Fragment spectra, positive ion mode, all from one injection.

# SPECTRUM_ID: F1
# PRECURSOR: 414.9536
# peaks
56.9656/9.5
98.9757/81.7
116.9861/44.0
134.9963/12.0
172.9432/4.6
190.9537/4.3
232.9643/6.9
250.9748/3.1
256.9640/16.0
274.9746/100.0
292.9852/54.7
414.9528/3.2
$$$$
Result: Likely inorganic or metal-containing ion. Estimated probability 0.80. CE 27.5.

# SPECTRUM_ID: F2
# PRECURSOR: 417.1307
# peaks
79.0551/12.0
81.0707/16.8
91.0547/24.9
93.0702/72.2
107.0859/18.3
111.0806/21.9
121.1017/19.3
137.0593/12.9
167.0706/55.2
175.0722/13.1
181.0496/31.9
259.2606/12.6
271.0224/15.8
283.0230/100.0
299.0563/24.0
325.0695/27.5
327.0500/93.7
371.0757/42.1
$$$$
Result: By mass alone: 121.1017 C9H13+, 111.0806 C7H11O+, 107.0859 C8H11+, 93.0702 C7H9+, 91.0547 C7H7+. Often a marker: 91.0547 (benzyl or tropylium); isomers are possible. No confident formula. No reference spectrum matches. CE 27.5.

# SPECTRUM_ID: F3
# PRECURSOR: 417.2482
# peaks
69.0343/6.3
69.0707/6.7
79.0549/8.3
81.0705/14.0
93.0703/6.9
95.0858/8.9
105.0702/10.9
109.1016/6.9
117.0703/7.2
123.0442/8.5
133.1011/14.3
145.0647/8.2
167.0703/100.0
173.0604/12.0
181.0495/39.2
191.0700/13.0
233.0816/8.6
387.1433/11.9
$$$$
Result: Ion C21H37O8+, likely [M+H]+ of C21H36O8; structure open. Estimated probability 0.82. CE 27.5.
Assigned peaks: 69.0343 C4H5O+ | 69.0707 C5H9+ | 79.0549 C6H7+ | 81.0705 C6H9+ | 93.0703 C7H9+ | 95.0858 C7H11+ | 105.0702 C8H9+ | 109.1016 C8H13+ | 117.0703 C9H9+ | 123.0442 C7H7O2+ | 133.1011 C10H13+ | 145.0647 C10H9O+ | 167.0703 C9H11O3+ | 173.0604 C11H9O2+ | 181.0495 C9H9O4+ | 191.0700 C11H11O3+

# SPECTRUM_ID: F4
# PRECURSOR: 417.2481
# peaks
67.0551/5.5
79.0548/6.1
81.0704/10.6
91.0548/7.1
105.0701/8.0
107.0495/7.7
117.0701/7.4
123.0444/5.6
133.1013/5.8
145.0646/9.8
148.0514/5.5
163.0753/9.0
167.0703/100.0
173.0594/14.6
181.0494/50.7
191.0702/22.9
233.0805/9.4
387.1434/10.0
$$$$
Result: Ion formula probably C21H37O8+. Estimated probability 0.56. CE 27.5.
Assigned peaks: 67.0551 C5H7+ | 79.0548 C6H7+ | 81.0704 C6H9+ | 91.0548 C7H7+ | 105.0701 C8H9+ | 107.0495 C7H7O+ | 117.0701 C9H9+ | 123.0444 C7H7O2+ | 133.1013 C10H13+ | 145.0646 C10H9O+ | 163.0753 C10H11O2+ | 167.0703 C9H11O3+ | 173.0594 C11H9O2+ | 181.0494 C9H9O4+ | 191.0702 C11H11O3+

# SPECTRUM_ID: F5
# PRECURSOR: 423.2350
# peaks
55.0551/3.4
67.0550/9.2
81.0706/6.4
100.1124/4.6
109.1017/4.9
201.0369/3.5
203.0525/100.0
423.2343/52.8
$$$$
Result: Ion C21H36NaO7+, likely [M+Na]+ of C21H36O7; structure open. Estimated probability 0.89. CE 27.5.
Assigned peaks: 67.0550 C5H7+ | 81.0706 C6H9+ | 109.1017 C8H13+ | 203.0525 C6H12NaO6+ | 423.2343 precursor

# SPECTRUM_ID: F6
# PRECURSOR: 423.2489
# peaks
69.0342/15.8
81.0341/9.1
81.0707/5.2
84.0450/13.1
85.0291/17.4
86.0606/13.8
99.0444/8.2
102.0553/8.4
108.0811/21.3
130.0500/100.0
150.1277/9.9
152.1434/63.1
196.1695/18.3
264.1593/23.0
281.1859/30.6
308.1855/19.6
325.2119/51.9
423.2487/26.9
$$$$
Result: Ion formula probably C22H35N2O6+. Estimated probability 0.65. CE 27.5.
Assigned peaks: 69.0342 C4H5O+ | 81.0341 C5H5O+ | 81.0707 C6H9+ | 84.0450 C4H6NO+ | 85.0291 C4H5O2+ | 86.0606 C4H8NO+ | 99.0444 C5H7O2+ | 102.0553 C4H8NO2+ | 108.0811 C7H10N+ | 130.0500 C5H8NO3+ | 150.1277 C10H16N+ | 152.1434 C10H18N+ | 196.1695 C12H22NO+ | 264.1593 C15H22NO3+ (C7H13NO3 lost) | 281.1859 C15H25N2O3+ (C7H10O3 lost) | 308.1855 C17H26NO4+ (C5H9NO2 lost) | 325.2119 C17H29N2O4+ (C5H6O2 lost) | 423.2487 precursor

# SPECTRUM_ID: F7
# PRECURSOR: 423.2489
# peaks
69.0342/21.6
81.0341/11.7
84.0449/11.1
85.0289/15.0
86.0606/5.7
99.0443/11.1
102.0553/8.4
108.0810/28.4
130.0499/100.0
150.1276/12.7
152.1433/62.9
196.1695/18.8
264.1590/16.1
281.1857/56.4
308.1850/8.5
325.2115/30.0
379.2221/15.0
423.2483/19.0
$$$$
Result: Ion formula probably C22H35N2O6+. Estimated probability 0.65. CE 27.5.
Assigned peaks: 69.0342 C4H5O+ | 81.0341 C5H5O+ | 84.0449 C4H6NO+ | 85.0289 C4H5O2+ | 86.0606 C4H8NO+ | 99.0443 C5H7O2+ | 102.0553 C4H8NO2+ | 108.0810 C7H10N+ | 130.0499 C5H8NO3+ | 150.1276 C10H16N+ | 152.1433 C10H18N+ | 196.1695 C12H22NO+ | 264.1590 C15H22NO3+ (C7H13NO3 lost) | 281.1857 C15H25N2O3+ (C7H10O3 lost) | 308.1850 C17H26NO4+ (C5H9NO2 lost) | 325.2115 C17H29N2O4+ (C5H6O2 lost) | 379.2221 C20H31N2O5+ (C2H4O lost) | 423.2483 precursor

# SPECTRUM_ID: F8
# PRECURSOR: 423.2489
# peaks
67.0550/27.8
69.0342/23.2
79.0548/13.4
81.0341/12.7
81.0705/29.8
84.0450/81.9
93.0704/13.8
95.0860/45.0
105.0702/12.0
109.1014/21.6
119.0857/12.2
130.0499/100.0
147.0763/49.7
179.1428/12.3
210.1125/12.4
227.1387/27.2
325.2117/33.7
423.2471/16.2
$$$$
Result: Ion C22H35N2O6+, likely [M+H]+ of C22H34N2O6; structure open. Likely class: Carboxylic acids and derivatives. Estimated probability 0.83. CE 27.5.
Assigned peaks: 67.0550 C5H7+ | 69.0342 C4H5O+ | 79.0548 C6H7+ | 81.0341 C5H5O+ | 81.0705 C6H9+ | 84.0450 C4H6NO+ | 93.0704 C7H9+ | 95.0860 C7H11+ | 105.0702 C8H9+ | 109.1014 C8H13+ | 119.0857 C9H11+ | 130.0499 C5H8NO3+ | 147.0763 C5H11N2O3+ | 179.1428 C12H19O+ | 210.1125 C11H16NO3+ | 227.1387 C11H19N2O3+ (C11H16O3 lost) | 325.2117 C17H29N2O4+ (C5H6O2 lost) | 423.2471 precursor

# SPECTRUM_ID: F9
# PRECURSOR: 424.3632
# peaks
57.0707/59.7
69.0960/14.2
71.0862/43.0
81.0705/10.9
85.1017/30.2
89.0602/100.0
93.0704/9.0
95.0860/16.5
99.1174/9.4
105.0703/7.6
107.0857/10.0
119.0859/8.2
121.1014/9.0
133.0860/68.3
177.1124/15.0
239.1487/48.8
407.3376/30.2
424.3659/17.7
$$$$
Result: [M+NH4]+ of C22H46O6; a weak lead is Laureth-5, CCCCCCCCCCCCOCCOCCOCCOCCOCCO or something close to it. Likely class: Organooxygen compounds. Estimated probability 0.59. CE 27.5.
Ranked candidates for C22H46O6 [M+NH4]+: Laureth-5, CCCCCCCCCCCCOCCOCCOCCOCCOCCO: 59% | something else: 41%
Assigned peaks: 57.0707 C4H9+ | 71.0862 C5H11+ | 81.0705 C6H9+ | 85.1017 C6H13+ | 93.0704 C7H9+ | 95.0860 C7H11+ | 99.1174 C7H15+ | 105.0703 C8H9+ | 107.0857 C8H11+ | 119.0859 C9H11+ | 121.1014 C9H13+ | 239.1487 C10H23O6+ (C12H27N lost) | 407.3376 C22H47O6+ (NH3 lost) | 424.3659 precursor

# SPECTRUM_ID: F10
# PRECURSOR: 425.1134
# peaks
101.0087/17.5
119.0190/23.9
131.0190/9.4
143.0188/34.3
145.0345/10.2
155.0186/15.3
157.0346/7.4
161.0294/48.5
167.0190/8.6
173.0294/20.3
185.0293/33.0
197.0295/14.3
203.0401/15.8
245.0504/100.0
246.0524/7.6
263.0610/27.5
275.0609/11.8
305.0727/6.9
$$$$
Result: Neutral losses: C6H10O5 to 263.0610, C6H12O6 to 245.0504, C12H20O10 to 101.0087. No confident formula. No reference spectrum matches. CE 27.5.

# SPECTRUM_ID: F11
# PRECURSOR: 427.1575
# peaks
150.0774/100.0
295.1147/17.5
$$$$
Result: Tentatively CC(O)C(NC(=O)N(C)c1ncnc2c1ncn2C1OC(CO)C(O)C1O)C(=O)O (C16H22N6O8, [M+H]+). Likely class: Purine nucleosides. Estimated probability 0.51. CE 27.5.
Ranked candidates for C16H22N6O8 [M+H]+: CC(O)C(NC(=O)N(C)c1ncnc2c1ncn2C1OC(CO)C(O)C1O)C(=O)O: 51% | CN(C(=O)NC1OCC(O)C1O)c1ncnc2c1ncn2C1OC(CO)C(O)C1O: 3% | something else: 46%
Assigned peaks: 150.0774 C6H8N5+ | 295.1147 C11H15N6O4+ (C5H8O4 lost)

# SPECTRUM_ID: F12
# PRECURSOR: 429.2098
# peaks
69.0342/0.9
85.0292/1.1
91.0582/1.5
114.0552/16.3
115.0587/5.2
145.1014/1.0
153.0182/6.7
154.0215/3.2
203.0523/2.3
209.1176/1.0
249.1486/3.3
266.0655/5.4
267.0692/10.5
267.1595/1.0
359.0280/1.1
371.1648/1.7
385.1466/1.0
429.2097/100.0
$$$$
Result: By mass alone: 145.1014 C11H13+, 114.0552 C5H8NO2+, 69.0342 C4H5O+. No confident formula. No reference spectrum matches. CE 27.5.

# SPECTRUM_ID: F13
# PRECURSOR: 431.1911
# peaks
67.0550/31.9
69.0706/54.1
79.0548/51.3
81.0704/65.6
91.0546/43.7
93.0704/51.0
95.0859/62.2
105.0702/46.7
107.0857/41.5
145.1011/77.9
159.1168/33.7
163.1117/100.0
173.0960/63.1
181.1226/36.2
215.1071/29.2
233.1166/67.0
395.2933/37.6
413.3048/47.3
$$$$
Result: Ion C20H31O10+, likely [M+H]+ of C20H30O10; structure open. Estimated probability 0.81. CE 27.5.
Ranked candidates for C20H30O10 [M+H]+: CC(C=CC(=O)O)=CC=CCC(OC1OC(CO)C(O)C(O)C1O)C(C)CC(=O)O: 44% | something else: 56%
Assigned peaks: 67.0550 C5H7+ | 69.0706 C5H9+ | 79.0548 C6H7+ | 81.0704 C6H9+ | 91.0546 C7H7+ | 93.0704 C7H9+ | 95.0859 C7H11+ | 105.0702 C8H9+ | 107.0857 C8H11+ | 145.1011 C11H13+ | 159.1168 C12H15+ | 163.1117 C11H15O+ | 173.0960 C12H13O+ | 181.1226 C11H17O2+ | 215.1071 C14H15O2+ | 233.1166 C14H17O3+ (C6H14O7 lost)

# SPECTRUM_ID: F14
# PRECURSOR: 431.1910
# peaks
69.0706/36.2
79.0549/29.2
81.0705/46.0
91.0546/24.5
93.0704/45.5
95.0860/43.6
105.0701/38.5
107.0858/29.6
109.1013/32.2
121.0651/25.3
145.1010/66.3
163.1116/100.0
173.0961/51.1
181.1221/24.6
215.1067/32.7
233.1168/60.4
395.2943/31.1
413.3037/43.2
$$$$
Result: Ion C20H31O10+, likely [M+H]+ of C20H30O10; structure open. Estimated probability 0.81. CE 27.5.
Ranked candidates for C20H30O10 [M+H]+: CC(C=CC(=O)O)=CC=CCC(OC1OC(CO)C(O)C(O)C1O)C(C)CC(=O)O: 44% | something else: 56%
Assigned peaks: 69.0706 C5H9+ | 79.0549 C6H7+ | 81.0705 C6H9+ | 91.0546 C7H7+ | 93.0704 C7H9+ | 95.0860 C7H11+ | 105.0701 C8H9+ | 107.0858 C8H11+ | 109.1013 C8H13+ | 121.0651 C8H9O+ | 145.1010 C11H13+ | 163.1116 C11H15O+ | 173.0961 C12H13O+ | 181.1221 C11H17O2+ | 215.1067 C14H15O2+ | 233.1168 C14H17O3+ (C6H14O7 lost)

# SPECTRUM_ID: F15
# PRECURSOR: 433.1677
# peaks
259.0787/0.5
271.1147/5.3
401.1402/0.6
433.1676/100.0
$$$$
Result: Ion formula probably C17H30NaO11+. Estimated probability 0.57. CE 27.5.
Assigned peaks: 259.0787 C9H16NaO7+ (C8H14O4 lost) | 271.1147 C11H20NaO6+ (C6H10O5 lost) | 433.1676 precursor

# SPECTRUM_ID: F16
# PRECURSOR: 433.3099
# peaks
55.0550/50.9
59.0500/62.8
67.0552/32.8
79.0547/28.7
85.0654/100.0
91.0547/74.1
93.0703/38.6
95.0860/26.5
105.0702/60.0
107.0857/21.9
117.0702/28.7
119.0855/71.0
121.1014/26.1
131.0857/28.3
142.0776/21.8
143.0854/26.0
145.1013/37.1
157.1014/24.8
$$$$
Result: Ion formula probably C30H41O2+. Likely class: Prenol lipids. Estimated probability 0.81. CE 27.5.
Ranked candidates for C30H42O3 [M+H-H2O]+: CC(C=CC=C(C)C=CC1=C(C)CC(O)CC1(C)C)=CC=CC=C(C)C=CC(=O)C(C)(C)O: 6% | CC(C=CC=C(C)C=CC12OC1(C)CC(O)CC2(C)C)=CC=CC=C(C)C=CC=C(C)CO (in silico): 5% | something else: 89%
Assigned peaks: 55.0550 C4H7+ | 59.0500 C3H7O+ | 67.0552 C5H7+ | 79.0547 C6H7+ | 85.0654 C5H9O+ | 91.0547 C7H7+ | 93.0703 C7H9+ | 95.0860 C7H11+ | 105.0702 C8H9+ | 107.0857 C8H11+ | 117.0702 C9H9+ | 119.0855 C9H11+ | 121.1014 C9H13+ | 131.0857 C10H11+ | 142.0776 C11H10+• | 143.0854 C11H11+ | 145.1013 C11H13+ | 157.1014 C12H13+

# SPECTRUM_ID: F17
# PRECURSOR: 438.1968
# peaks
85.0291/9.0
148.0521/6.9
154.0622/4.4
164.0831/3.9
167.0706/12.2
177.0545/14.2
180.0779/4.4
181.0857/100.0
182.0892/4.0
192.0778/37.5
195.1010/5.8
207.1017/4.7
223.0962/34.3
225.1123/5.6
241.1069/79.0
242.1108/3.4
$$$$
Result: [M+NH4]+ of C18H28O11; a weak lead is COc1cc(C(O)C(CO)OC2OC(CO)C(O)C(O)C2O)cc(OC)c1OC or something close to it. Estimated probability 0.50. CE 27.5.
Assigned peaks: 85.0291 C4H5O2+ | 167.0706 C9H11O3+ | 177.0545 C10H9O3+ | 181.0857 C10H13O3+ | 192.0778 C11H12O3+• | 195.1010 C11H15O3+ | 207.1017 C12H15O3+ | 223.0962 C12H15O4+ | 225.1123 C12H17O4+ | 241.1069 C12H17O5+ (C6H15NO6 lost)

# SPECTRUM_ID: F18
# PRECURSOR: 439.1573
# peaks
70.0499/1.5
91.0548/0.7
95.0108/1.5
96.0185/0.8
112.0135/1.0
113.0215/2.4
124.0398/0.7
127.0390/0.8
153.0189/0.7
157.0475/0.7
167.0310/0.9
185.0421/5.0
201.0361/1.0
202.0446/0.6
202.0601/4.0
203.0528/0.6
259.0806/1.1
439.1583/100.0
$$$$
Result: [M+Na]+ of C19H28O10; a weak lead is COc1cc(C=CCO)ccc1OC(CO)COC1OC(CO)C(O)C(O)C1O or something close to it. Estimated probability 0.51. CE 27.5.
Ranked candidates for C19H28O10 [M+Na]+: COc1cc(C=CCO)ccc1OC(CO)COC1OC(CO)C(O)C(O)C1O: 40% | something else: 60%
Assigned peaks: 91.0548 C7H7+ | 95.0108 C3H4NaO2+ | 113.0215 C3H6NaO3+ | 127.0390 C6H7O3+ | 153.0189 C7H5O4+ | 157.0475 C5H10NaO4+ | 167.0310 C6H8NaO4+ | 185.0421 C6H10NaO5+ | 202.0601 C10H11NaO3+• | 203.0528 C6H12NaO6+ | 259.0806 C11H15O7+ (C8H13NaO3 lost) | 439.1583 precursor

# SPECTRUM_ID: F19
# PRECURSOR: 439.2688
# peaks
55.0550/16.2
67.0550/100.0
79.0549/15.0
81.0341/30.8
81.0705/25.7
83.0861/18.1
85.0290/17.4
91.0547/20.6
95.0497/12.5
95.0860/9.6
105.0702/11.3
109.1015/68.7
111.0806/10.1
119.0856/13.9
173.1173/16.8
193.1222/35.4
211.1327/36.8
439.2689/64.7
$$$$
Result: Ion C24H39O7+, likely [M+H]+ of C24H38O7; structure open. Estimated probability 0.75. CE 27.5.
Assigned peaks: 55.0550 C4H7+ | 67.0550 C5H7+ | 79.0549 C6H7+ | 81.0341 C5H5O+ | 81.0705 C6H9+ | 83.0861 C6H11+ | 85.0290 C4H5O2+ | 91.0547 C7H7+ | 95.0497 C6H7O+ | 95.0860 C7H11+ | 105.0702 C8H9+ | 109.1015 C8H13+ | 111.0806 C7H11O+ | 119.0856 C9H11+ | 173.1173 C9H17O3+ | 193.1222 C12H17O2+ | 211.1327 C12H19O3+ | 439.2689 precursor

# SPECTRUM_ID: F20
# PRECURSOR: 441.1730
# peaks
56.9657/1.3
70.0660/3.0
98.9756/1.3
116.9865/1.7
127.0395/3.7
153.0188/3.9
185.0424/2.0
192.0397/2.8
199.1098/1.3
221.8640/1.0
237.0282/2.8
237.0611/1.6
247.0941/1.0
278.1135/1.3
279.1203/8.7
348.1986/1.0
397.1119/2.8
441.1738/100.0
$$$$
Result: Neutral losses: C6H10O5 to 279.1203. By mass alone: 127.0395 C6H7O3+. No confident formula. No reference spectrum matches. CE 27.5.

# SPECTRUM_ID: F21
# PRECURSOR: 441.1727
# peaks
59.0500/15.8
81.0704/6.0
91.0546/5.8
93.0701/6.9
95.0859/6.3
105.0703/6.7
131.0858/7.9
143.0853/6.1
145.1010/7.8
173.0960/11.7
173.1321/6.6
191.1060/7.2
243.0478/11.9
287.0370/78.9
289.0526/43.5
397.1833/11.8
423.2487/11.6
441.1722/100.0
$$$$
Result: Neutral losses: CO2 to 397.1833. Candidate ion formulas, none certain: C25H29O5S+ 0.66; C19H30NaO10+ 0.21. The first would be C25H28O5S as [M+H]+. Assuming C25H29O5S+: fragments: 397.1833 C24H29O3S+, 289.0526 C15H13O4S+, 287.0370 C15H11O4S+, 243.0478 C14H11O2S+, 191.1060 C12H15O2+, 173.1321 C13H17+, 173.0960 C12H13O+, 145.1010 C11H13+, 143.0853 C11H11+, 131.0858 C10H11+, 105.0703 C8H9+, 95.0859 C7H11+, 93.0701 C7H9+, 91.0546 C7H7+, 81.0704 C6H9+, 59.0500 C3H7O+. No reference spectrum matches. CE 27.5.

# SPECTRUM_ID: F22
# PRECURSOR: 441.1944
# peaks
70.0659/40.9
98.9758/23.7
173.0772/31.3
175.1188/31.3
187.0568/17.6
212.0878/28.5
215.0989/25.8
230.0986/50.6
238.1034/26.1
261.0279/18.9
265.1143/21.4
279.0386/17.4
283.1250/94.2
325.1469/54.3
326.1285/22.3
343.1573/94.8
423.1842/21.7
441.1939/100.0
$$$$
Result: Neutral losses: H2O to 423.1842. By mass alone: 70.0659 C4H8N+. Often a marker: 70.0659 (proline immonium); isomers are possible. No confident formula. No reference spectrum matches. CE 27.5.

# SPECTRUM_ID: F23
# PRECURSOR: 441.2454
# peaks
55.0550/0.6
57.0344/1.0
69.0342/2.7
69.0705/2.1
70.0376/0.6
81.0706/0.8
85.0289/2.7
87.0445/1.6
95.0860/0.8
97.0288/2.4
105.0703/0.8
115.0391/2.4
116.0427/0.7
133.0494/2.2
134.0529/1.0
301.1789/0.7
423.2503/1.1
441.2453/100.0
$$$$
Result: By mass alone: 115.0391 C5H7O3+, 105.0703 C8H9+, 97.0288 C5H5O2+, 95.0860 C7H11+, 87.0445 C4H7O2+, 85.0289 C4H5O2+, 81.0706 C6H9+, 69.0705 C5H9+, 69.0342 C4H5O+. No confident formula. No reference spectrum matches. CE 27.5.

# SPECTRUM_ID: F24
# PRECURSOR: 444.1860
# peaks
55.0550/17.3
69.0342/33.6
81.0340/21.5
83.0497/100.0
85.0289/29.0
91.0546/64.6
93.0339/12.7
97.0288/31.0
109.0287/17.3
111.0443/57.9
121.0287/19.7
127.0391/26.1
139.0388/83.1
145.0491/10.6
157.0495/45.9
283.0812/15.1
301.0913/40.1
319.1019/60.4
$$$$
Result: Ion formula probably C20H30NO10+. Estimated probability 0.90. CE 27.5.
Assigned peaks: 55.0550 C4H7+ | 69.0342 C4H5O+ | 81.0340 C5H5O+ | 83.0497 C5H7O+ | 85.0289 C4H5O2+ | 91.0546 C7H7+ | 93.0339 C6H5O+ | 97.0288 C5H5O2+ | 109.0287 C6H5O2+ | 111.0443 C6H7O2+ | 121.0287 C7H5O2+ | 127.0391 C6H7O3+ | 139.0388 C7H7O3+ | 145.0491 C6H9O4+ | 157.0495 C7H9O4+ | 283.0812 C13H15O7+ (C7H15NO3 lost) | 301.0913 C13H17O8+ (C7H13NO2 lost) | 319.1019 C13H19O9+ (C7H11NO lost)

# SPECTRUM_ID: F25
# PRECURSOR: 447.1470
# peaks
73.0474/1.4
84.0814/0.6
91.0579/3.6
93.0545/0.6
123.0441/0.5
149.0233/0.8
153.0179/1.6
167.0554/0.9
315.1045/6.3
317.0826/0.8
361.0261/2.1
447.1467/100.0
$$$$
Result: Ion formula probably C17H28NaO12+. Estimated probability 0.68. CE 27.5.
Assigned peaks: 93.0545 C3H9O3+ | 123.0441 C7H7O2+ | 149.0233 C8H5O3+ | 153.0179 C7H5O4+ | 167.0554 C5H11O6+ | 315.1045 C12H20NaO8+ (C5H8O4 lost) | 447.1467 precursor

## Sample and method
Source given for the study: Stachyurus yunnanensis
Mass spectrometer: Q Exactive
Dataset: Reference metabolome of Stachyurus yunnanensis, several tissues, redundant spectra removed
